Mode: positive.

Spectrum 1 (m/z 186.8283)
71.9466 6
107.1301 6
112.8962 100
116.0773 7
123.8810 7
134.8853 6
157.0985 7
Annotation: Reads as inorganic or metal-containing ion. Confidence 0.65. Observed at 1266 s. Collision energy 35.

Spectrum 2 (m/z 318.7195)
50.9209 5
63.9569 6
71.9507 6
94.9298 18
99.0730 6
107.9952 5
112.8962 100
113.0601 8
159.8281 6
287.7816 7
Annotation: Reads as inorganic or metal-containing ion. Confidence 0.80. The spectrum may be mixed. Observed at 1267 s. Collision energy 35.

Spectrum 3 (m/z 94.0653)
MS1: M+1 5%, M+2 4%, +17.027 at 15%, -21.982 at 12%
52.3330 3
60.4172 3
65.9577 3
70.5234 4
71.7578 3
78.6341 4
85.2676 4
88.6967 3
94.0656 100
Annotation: The ion is C6H8N+. This scan alone may not settle the call. Observed at 1267 s. Collision energy 35.

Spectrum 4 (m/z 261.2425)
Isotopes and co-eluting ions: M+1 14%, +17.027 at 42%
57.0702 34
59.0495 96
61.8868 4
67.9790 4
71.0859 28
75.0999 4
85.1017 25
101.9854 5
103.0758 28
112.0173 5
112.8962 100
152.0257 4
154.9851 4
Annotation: C15H33O3+; most likely C15H32O3 as [M+H]+. No structure assigned. Class: Organooxygen compounds. Confidence 0.96. Observed at 1267 s. Collision energy 35.
Fragment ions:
103.0758 C5H11O2+
85.1017 C6H13+
71.0859 C5H11+
59.0495 C3H7O+
57.0702 C4H9+
Ranked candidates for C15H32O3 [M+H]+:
1-[2-(2-methoxyethoxy)ethoxy]decane, CCCCCCCCCCOCCOCCOC: 0.45
something else: 0.55

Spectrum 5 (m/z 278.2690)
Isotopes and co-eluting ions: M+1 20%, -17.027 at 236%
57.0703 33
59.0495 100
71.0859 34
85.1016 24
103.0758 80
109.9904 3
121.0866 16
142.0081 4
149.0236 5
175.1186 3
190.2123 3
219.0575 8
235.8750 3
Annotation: [M+NH4]+ of C15H32O3; a weak lead is 1-[2-(2-methoxyethoxy)ethoxy]decane, CCCCCCCCCCOCCOCCOC or something close to it. Class: Organooxygen compounds. Confidence 0.52. Observed at 1268 s. Collision energy 35.
Fragment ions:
121.0866 C5H13O3+
103.0758 C5H11O2+
85.1016 C6H13+
71.0859 C5H11+
59.0495 C3H7O+
57.0703 C4H9+
Ranked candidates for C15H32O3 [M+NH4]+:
1-[2-(2-methoxyethoxy)ethoxy]decane, CCCCCCCCCCOCCOCCOC: 0.52
2-(1-decoxypropan-2-yloxy)ethanol, CCCCCCCCCCOCC(C)OCCO: 0.04
something else: 0.44

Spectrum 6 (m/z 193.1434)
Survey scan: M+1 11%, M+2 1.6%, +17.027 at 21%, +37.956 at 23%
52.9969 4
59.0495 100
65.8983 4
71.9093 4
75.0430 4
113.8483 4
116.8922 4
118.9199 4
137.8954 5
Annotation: Ion formula probably C9H21O4+. Confidence 0.73. Observed at 1268 s. Collision energy 35.
Fragment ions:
59.0495 C3H7O+

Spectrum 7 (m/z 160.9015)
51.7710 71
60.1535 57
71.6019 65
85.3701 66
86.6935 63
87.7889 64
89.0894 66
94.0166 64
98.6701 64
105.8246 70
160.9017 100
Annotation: Reads as inorganic or metal-containing ion. This scan alone may not settle the call. Confidence 0.78. Observed at 1270 s. Collision energy 35.

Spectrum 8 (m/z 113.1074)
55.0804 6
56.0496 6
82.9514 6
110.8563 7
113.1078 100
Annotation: C6H13N2+; most likely C6H12N2 as [M+H]+. No structure assigned. The spectrum may be mixed. Observed at 1270 s. Collision energy 35.

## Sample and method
Species: Vibrio cholerae
MS platform: Thermo Fusion Orbitrap
Material: bacterial cells
Genotype: wild type
Strain: N16961 background
Method: hilic pos
Run details: sample source: Bacterial origin
Dataset: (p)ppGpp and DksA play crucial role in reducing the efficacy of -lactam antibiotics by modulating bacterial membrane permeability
